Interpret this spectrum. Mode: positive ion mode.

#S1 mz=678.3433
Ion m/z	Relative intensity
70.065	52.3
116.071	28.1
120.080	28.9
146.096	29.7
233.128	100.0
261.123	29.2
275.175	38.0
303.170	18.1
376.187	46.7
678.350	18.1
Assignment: Fragments with one fitting formula: 116.071 C5H10NO2+, 70.065 C4H8N+. Possible markers: 70.065 (proline immonium). Formula: undetermined. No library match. Observed at 517 s.

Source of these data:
Instrument: impact
Sample metadata: run type: medium control; time: 48 h; treatment: untreated control; medium: LB; extract: ethyl acetate
Data set: Burkholderia trimethoprim LB
Accession: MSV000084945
